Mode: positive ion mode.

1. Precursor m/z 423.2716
m_z 93.0689; intensity 4; ann C7H9+ | m_z 130.0639; intensity 9 | m_z 149.0947; intensity 4; ann C10H13O+ | m_z 159.1172; intensity 4; ann C12H15+ | m_z 161.1329; intensity 4; ann C12H17+ | m_z 197.1310; intensity 4; ann C15H17+ | m_z 201.1626; intensity 5; ann C15H21+ | m_z 213.1628; intensity 5; ann C16H21+ | m_z 235.1652; intensity 5 | m_z 293.1869; intensity 8; ann C21H25O+ | m_z 296.1452; intensity 5 | m_z 333.2173; intensity 12; ann C24H29O+ (H10O5 lost) | m_z 341.2464; intensity 20; ann C23H33O2+ (CH6O4 lost) | m_z 342.2502; intensity 5 | m_z 351.2326; intensity 6; ann C24H31O2+ (H8O4 lost) | m_z 353.2440; intensity 8 | m_z 359.2571; intensity 6; ann C23H35O3+ (CH2O2 + H2O lost) | m_z 369.2368; intensity 8 | m_z 371.2552; intensity 14 | m_z 387.2522; intensity 19; ann C24H35O4+ (2 H2O lost) | m_z 388.2550; intensity 4 | m_z 389.2608; intensity 4 | m_z 390.2766; intensity 5 | m_z 405.2615; intensity 95; ann C24H37O5+ (H2O lost) | m_z 406.2666; intensity 20 | m_z 407.2709; intensity 6 | m_z 421.2159; intensity 5 | m_z 421.2601; intensity 6 | m_z 423.2721; intensity 100; ann C24H39O6+ (precursor)
Result: C24H39O6+; most likely C24H38O6 as [M+H]+. No structure assigned. Confidence 0.87. Retention 5.4 min.

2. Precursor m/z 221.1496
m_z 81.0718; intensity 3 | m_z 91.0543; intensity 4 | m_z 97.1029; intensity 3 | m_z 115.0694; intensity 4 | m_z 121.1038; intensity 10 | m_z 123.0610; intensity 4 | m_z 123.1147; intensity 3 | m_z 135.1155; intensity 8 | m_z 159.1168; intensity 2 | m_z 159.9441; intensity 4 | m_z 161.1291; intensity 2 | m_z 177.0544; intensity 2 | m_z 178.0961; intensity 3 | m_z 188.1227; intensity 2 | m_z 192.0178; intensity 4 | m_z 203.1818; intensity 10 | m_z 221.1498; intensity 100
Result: Mass differences fit C2H4O2 to 161.1291. No confident formula. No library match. Retention 5.4 min.

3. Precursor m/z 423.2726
m_z 95.0856; intensity 5; ann C7H11+ | m_z 121.1004; intensity 3; ann C9H13+ | m_z 130.0647; intensity 14 | m_z 135.1170; intensity 3; ann C10H15+ | m_z 145.1018; intensity 6; ann C11H13+ | m_z 147.1150; intensity 4; ann C11H15+ | m_z 180.0984; intensity 4 | m_z 201.1596; intensity 3 | m_z 293.1845; intensity 11 | m_z 323.2339; intensity 8; ann C23H31O+ | m_z 331.2571; intensity 4 | m_z 341.2463; intensity 16; ann C23H33O2+ (CH6O4 lost) | m_z 342.2489; intensity 5 | m_z 351.2284; intensity 9; ann C24H31O2+ (H8O4 lost) | m_z 353.2438; intensity 4 | m_z 359.2595; intensity 6; ann C23H35O3+ (CH2O2 + H2O lost) | m_z 369.2415; intensity 6; ann C24H33O3+ (3 H2O lost) | m_z 387.2522; intensity 12; ann C24H35O4+ (2 H2O lost) | m_z 405.2625; intensity 80; ann C24H37O5+ (H2O lost) | m_z 406.2643; intensity 23 | m_z 407.2640; intensity 4 | m_z 421.2530; intensity 3 | m_z 423.2729; intensity 100; ann C24H39O6+ (precursor)
Result: C24H39O6+; most likely C24H38O6 as [M+H]+. No structure assigned. Confidence 0.89. Retention 5.4 min.

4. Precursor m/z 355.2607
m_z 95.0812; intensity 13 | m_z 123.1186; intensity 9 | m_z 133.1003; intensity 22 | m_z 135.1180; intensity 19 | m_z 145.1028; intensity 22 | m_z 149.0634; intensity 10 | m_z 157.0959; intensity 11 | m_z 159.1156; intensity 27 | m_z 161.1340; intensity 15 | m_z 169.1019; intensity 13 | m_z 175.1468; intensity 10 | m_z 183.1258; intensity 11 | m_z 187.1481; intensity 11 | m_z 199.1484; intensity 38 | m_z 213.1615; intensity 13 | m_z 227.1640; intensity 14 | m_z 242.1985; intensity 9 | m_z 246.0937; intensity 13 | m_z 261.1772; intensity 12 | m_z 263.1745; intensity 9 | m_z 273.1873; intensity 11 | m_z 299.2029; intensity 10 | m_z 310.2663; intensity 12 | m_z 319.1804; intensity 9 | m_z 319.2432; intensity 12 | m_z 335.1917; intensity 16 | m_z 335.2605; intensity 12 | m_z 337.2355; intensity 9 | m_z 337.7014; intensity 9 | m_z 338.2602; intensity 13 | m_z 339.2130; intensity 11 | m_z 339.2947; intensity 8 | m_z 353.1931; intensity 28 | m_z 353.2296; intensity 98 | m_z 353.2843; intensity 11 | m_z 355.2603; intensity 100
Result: The ion is C24H35O2+. A better scan would help confirm this. Retention 5.4 min.

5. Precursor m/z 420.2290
m_z 81.0641; intensity 8 | m_z 94.0779; intensity 7 | m_z 130.0652; intensity 19; ann C9H8N+ | m_z 138.0992; intensity 8 | m_z 166.0851; intensity 18; ann C9H12NO2+ | m_z 193.0793; intensity 9 | m_z 197.1356; intensity 10 | m_z 220.1016; intensity 7 | m_z 221.1511; intensity 7 | m_z 227.1773; intensity 10; ann C17H23+ | m_z 236.1334; intensity 8 | m_z 252.0840; intensity 13 | m_z 254.1613; intensity 8 | m_z 277.2248; intensity 8 | m_z 279.2268; intensity 8 | m_z 291.1701; intensity 32; ann C16H23N2O3+ | m_z 293.2093; intensity 8 | m_z 295.0963; intensity 11 | m_z 295.1438; intensity 100; ann C18H19N2O2+ | m_z 297.2462; intensity 8 | m_z 301.1659; intensity 7 | m_z 303.1773; intensity 17 | m_z 306.1836; intensity 8; ann C21H24NO+ | m_z 319.2375; intensity 10 | m_z 335.2089; intensity 7; ann C22H27N2O+ (C3H3NO2 lost) | m_z 335.2331; intensity 7 | m_z 338.2226; intensity 9; ann C21H28N3O+ (C4H2O2 lost) | m_z 339.2123; intensity 7 | m_z 355.2591; intensity 10 | m_z 357.1690; intensity 11 | m_z 365.2678; intensity 15 | m_z 371.0040; intensity 13 | m_z 401.2319; intensity 10 | m_z 418.1819; intensity 7 | m_z 418.2609; intensity 14 | m_z 418.3018; intensity 9
Result: Tentative composition C25H30N3O3+. A better scan would help confirm this. Confidence 0.79. Retention 5.4 min.

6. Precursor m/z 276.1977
m_z 93.0716; intensity 5 | m_z 95.0861; intensity 14; ann C7H11+ | m_z 97.0667; intensity 5 | m_z 109.1012; intensity 11; ann C8H13+ | m_z 119.0838; intensity 6; ann C9H11+ | m_z 133.0983; intensity 5 | m_z 137.1325; intensity 6; ann C10H17+ | m_z 139.1110; intensity 7; ann C9H15O+ | m_z 139.1510; intensity 5 | m_z 141.0397; intensity 5 | m_z 149.0925; intensity 5 | m_z 181.1576; intensity 12; ann C12H21O+ (C2H9NOS lost) | m_z 199.1680; intensity 10; ann C12H23O2+ (C2H7NS lost) | m_z 200.0641; intensity 4 | m_z 259.1706; intensity 100; ann C14H27O2S+ (NH3 lost) | m_z 260.1737; intensity 14 | m_z 261.2113; intensity 6 | m_z 276.1952; intensity 14; ann C14H30NO2S+ (precursor)
Result: Tentative composition C14H30NO2S+. A better scan would help confirm this. Confidence 0.70. Retention 5.4 min.

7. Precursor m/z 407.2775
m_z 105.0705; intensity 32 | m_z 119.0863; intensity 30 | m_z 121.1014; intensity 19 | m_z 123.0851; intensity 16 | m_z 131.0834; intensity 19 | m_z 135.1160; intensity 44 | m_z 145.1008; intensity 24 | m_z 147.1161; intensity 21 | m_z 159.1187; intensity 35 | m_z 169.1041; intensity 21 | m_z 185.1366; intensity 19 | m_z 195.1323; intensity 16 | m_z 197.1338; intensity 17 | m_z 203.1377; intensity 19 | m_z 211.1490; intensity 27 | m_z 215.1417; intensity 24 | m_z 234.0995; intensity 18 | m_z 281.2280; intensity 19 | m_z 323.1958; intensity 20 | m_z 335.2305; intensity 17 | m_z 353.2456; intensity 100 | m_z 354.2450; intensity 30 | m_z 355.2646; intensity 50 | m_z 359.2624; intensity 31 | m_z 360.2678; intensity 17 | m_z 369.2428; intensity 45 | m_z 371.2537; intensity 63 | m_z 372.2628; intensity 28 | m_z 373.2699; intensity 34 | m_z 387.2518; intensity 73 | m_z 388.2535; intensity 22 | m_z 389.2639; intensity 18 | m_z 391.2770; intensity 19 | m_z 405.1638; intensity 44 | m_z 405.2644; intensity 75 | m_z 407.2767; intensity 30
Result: The ion is C24H39O5+. Retention 5.4 min.

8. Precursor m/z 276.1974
m_z 81.0712; intensity 45 | m_z 82.0753; intensity 8 | m_z 83.0878; intensity 25 | m_z 95.0870; intensity 7 | m_z 97.1015; intensity 6; ann C7H13+ | m_z 107.0813; intensity 8 | m_z 109.1013; intensity 9; ann C8H13+ | m_z 110.1088; intensity 10 | m_z 111.0398; intensity 9 | m_z 121.0970; intensity 8 | m_z 135.0805; intensity 9; ann C9H11O+ | m_z 137.1292; intensity 6 | m_z 147.1152; intensity 9; ann C11H15+ | m_z 162.1053; intensity 6 | m_z 163.1440; intensity 13 | m_z 171.1165; intensity 10 | m_z 173.1349; intensity 16; ann C10H21S+ | m_z 181.1230; intensity 8 | m_z 181.1571; intensity 29; ann C12H21O+ (C2H9NOS lost) | m_z 190.0923; intensity 8 | m_z 193.1256; intensity 6; ann C9H21O2S+ (C5H9N lost) | m_z 197.1328; intensity 13 | m_z 198.1118; intensity 6 | m_z 199.1828; intensity 8 | m_z 206.1226; intensity 10 | m_z 209.1550; intensity 8 | m_z 223.1689; intensity 15 | m_z 225.1230; intensity 6 | m_z 230.1181; intensity 6 | m_z 253.2027; intensity 10 | m_z 259.1701; intensity 100; ann C14H27O2S+ (NH3 lost) | m_z 259.1997; intensity 6 | m_z 260.1694; intensity 10 | m_z 261.1731; intensity 9 | m_z 261.2137; intensity 7 | m_z 276.1964; intensity 16; ann C14H30NO2S+ (precursor)
Result: Tentative composition C14H30NO2S+. A better scan would help confirm this. Confidence 0.72. Retention 5.4 min.

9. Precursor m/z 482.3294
m_z 75.0291; intensity 6 | m_z 92.0494; intensity 8; ann C6H6N+ | m_z 159.1176; intensity 5; ann C12H15+ | m_z 169.0990; intensity 5; ann C13H13+ | m_z 174.0960; intensity 11 | m_z 213.1620; intensity 9; ann C16H21+ | m_z 271.2043; intensity 4; ann C19H27O+ | m_z 317.1772; intensity 18; ann C16H29O4S+ | m_z 318.1807; intensity 5 | m_z 319.2448; intensity 4; ann C21H35S+ | m_z 335.1875; intensity 97 | m_z 336.1910; intensity 25 | m_z 337.2545; intensity 5; ann C21H37OS+ | m_z 353.1969; intensity 100 | m_z 354.2027; intensity 19 | m_z 355.1969; intensity 6 | m_z 355.2591; intensity 5; ann C24H35O2+ | m_z 371.2111; intensity 28 | m_z 372.2202; intensity 5; ann C19H34NO4S+ | m_z 376.2153; intensity 7 | m_z 428.2959; intensity 33; ann C27H42NOS+ (3 H2O lost) | m_z 446.3060; intensity 25; ann C27H44NO2S+ (2 H2O lost) | m_z 447.3013; intensity 8 | m_z 462.2266; intensity 5 | m_z 464.3180; intensity 19; ann C27H46NO3S+ (H2O lost) | m_z 480.2969; intensity 6 | m_z 480.3340; intensity 8 | m_z 482.3289; intensity 21; ann C27H48NO4S+ (precursor)
Result: C27H48NO4S+; most likely C27H47NO4S as [M+H]+. No structure assigned. Confidence 0.71. Retention 5.3 min.
Candidates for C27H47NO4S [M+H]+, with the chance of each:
  CSCCNC(=O)CCC(C)C1CCC2C3C(O)C(O)C4CC(O)CCC4(C)C3CCC12C 0.40
  CSCCNC(=O)CCC(C)C1CCC2C3C(O)CC4CC(O)CCC4(C)C3CC(O)C12C 0.22
  none of these 0.38

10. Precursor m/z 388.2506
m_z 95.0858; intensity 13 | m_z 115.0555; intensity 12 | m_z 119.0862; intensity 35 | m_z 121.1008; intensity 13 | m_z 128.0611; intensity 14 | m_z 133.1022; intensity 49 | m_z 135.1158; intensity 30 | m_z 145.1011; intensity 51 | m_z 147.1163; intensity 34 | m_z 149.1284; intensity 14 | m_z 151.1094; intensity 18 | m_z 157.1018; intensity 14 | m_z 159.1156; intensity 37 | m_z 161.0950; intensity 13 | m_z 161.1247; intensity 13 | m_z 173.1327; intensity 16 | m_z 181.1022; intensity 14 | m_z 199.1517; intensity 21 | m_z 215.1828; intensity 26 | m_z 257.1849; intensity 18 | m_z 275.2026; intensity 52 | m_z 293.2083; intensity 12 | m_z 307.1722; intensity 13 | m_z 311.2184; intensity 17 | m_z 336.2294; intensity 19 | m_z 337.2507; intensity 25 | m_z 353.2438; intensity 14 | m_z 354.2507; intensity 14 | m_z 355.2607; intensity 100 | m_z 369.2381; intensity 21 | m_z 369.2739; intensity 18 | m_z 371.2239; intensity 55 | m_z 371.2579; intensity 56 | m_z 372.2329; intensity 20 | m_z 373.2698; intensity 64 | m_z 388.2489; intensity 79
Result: Mass differences fit NH3 to 371.2239. By mass alone: 147.1163 C11H15+, 145.1011 C11H13+, 121.1008 C9H13+, 95.0858 C7H11+. No confident formula. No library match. Retention 5.4 min.

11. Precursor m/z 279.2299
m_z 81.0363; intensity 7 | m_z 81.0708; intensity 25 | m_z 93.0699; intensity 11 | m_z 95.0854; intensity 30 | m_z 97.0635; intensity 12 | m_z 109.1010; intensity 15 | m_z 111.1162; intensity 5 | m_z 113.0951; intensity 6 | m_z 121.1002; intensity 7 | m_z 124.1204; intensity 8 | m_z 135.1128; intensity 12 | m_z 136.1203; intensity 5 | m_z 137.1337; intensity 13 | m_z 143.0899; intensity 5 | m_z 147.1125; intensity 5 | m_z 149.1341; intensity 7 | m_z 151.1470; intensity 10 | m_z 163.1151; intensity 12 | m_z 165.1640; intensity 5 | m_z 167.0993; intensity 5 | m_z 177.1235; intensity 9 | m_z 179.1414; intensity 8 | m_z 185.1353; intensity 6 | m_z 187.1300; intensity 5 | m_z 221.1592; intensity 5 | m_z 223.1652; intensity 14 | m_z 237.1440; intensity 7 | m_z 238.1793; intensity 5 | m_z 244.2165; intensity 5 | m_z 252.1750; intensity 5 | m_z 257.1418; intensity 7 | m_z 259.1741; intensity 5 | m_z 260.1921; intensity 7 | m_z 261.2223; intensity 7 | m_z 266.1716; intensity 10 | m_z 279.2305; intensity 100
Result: The ion is C18H31O2+. Retention 5.3 min.

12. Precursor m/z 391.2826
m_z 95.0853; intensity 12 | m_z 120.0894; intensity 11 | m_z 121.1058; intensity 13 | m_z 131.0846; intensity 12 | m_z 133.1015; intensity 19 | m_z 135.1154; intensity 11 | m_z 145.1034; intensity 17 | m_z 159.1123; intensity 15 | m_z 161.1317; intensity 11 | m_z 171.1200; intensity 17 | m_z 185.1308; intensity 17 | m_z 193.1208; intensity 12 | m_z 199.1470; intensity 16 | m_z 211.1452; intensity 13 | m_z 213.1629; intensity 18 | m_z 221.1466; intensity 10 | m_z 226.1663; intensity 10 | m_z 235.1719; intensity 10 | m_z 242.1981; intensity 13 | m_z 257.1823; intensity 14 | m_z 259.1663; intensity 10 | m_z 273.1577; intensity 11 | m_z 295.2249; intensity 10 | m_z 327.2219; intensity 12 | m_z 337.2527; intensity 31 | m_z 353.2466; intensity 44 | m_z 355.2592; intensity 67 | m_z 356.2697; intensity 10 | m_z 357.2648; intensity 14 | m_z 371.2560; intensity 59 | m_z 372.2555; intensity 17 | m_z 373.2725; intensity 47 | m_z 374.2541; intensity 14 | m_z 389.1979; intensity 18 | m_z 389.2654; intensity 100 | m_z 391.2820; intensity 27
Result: The ion is C24H39O4+. Possibly formed in the source. Retention 5.4 min.

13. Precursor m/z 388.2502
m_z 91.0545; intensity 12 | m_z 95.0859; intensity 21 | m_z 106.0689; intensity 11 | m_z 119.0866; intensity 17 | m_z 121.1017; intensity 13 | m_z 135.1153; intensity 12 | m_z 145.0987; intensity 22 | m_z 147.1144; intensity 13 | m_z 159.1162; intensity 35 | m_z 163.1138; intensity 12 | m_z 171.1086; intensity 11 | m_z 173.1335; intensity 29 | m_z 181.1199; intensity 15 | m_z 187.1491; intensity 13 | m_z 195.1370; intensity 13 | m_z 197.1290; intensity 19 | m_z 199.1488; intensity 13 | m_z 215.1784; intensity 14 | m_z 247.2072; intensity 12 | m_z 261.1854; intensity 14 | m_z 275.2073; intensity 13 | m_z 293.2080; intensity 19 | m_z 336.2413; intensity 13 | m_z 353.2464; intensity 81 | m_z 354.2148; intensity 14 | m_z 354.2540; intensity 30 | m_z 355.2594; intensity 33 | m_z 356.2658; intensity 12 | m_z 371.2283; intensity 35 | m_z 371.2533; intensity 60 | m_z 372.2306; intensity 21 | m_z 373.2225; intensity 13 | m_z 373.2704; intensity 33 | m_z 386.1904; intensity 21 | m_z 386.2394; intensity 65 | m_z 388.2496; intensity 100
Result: By mass alone: 159.1162 C12H15+, 121.1017 C9H13+, 95.0859 C7H11+, 91.0545 C7H7+. Often a marker: 91.0545 (benzyl or tropylium); isomers are possible. No confident formula. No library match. Retention 5.4 min.

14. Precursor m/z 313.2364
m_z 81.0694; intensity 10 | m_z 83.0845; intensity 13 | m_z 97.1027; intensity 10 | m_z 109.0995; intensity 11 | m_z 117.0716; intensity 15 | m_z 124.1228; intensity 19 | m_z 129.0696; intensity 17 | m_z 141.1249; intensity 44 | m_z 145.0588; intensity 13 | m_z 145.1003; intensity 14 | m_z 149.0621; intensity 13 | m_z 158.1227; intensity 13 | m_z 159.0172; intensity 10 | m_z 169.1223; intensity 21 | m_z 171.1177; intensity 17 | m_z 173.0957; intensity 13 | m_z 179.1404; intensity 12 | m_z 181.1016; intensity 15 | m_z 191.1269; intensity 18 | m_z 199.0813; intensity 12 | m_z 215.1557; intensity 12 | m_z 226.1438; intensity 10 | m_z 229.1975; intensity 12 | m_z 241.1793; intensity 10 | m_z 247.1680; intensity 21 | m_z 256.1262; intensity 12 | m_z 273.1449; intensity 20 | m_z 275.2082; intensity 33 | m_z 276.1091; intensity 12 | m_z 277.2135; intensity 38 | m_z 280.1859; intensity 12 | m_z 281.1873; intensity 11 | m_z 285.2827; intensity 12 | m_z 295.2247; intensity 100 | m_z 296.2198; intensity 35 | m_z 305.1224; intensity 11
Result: Tentative composition C18H33O4+. Much of the strong signal is not assigned to this ion. Retention 5.4 min.

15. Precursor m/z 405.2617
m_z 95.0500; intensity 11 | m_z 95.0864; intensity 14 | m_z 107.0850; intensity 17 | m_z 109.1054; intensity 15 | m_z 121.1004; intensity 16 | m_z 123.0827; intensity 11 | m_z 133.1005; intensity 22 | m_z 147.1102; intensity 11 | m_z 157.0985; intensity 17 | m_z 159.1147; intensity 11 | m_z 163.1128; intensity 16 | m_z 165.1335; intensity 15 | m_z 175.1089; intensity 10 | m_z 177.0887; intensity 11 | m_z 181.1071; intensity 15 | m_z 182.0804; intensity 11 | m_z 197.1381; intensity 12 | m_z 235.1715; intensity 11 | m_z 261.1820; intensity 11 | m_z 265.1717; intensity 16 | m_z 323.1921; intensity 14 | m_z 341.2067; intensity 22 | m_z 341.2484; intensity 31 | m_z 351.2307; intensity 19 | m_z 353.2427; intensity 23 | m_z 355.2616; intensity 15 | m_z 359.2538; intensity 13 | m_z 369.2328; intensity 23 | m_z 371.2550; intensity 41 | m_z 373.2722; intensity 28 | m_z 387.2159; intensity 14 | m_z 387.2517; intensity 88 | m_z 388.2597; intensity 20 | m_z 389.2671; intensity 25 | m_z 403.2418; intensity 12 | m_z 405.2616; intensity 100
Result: The ion is C24H37O5+. A better scan would help confirm this. Retention 5.4 min.

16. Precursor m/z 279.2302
m_z 78.0396; intensity 2 | m_z 79.0557; intensity 2 | m_z 81.0702; intensity 16; ann C6H9+ | m_z 82.0756; intensity 2 | m_z 93.0724; intensity 3 | m_z 95.0852; intensity 15; ann C7H11+ | m_z 97.0972; intensity 2 | m_z 99.0810; intensity 2; ann C6H11O+ | m_z 107.0863; intensity 3; ann C8H11+ | m_z 109.1007; intensity 18; ann C8H13+ | m_z 117.0713; intensity 2 | m_z 119.8708; intensity 2 | m_z 121.0981; intensity 2 | m_z 123.1158; intensity 9; ann C9H15+ | m_z 127.0737; intensity 3; ann C7H11O2+ | m_z 133.1012; intensity 3; ann C10H13+ | m_z 137.1297; intensity 10 | m_z 145.1024; intensity 4 | m_z 149.1307; intensity 3; ann C11H17+ | m_z 170.1279; intensity 2 | m_z 177.1615; intensity 2; ann C13H21+ | m_z 179.1045; intensity 2; ann C11H15O2+ | m_z 179.1434; intensity 3; ann C12H19O+ | m_z 187.1469; intensity 3 | m_z 195.1399; intensity 5 | m_z 196.9772; intensity 2 | m_z 209.1637; intensity 2 | m_z 217.1937; intensity 2; ann C16H25+ (C2H6O2 lost) | m_z 223.1680; intensity 7; ann C14H23O2+ (C4H8 lost) | m_z 223.2094; intensity 2 | m_z 231.0927; intensity 2 | m_z 246.1300; intensity 2 | m_z 256.1136; intensity 2 | m_z 261.2203; intensity 6; ann C18H29O+ (H2O lost) | m_z 277.2067; intensity 2 | m_z 279.2300; intensity 100; ann C18H31O2+ (precursor)
Result: Likely the lipid FA 18:3 (C18H30O2, [M+H]+). Confidence 0.76. Retention 5.3 min.

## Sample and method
Organism or sample type: Mus musculus
Instrument: maXis
Material: feces
Method: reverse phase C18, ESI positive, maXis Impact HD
Time: 5 months
Treatment: high-fat diet
Extract: ethanol-water (9:1)
Antibiotics: none
Strain: C57Bl/6
Health: FVB, NASH driven HCC
Data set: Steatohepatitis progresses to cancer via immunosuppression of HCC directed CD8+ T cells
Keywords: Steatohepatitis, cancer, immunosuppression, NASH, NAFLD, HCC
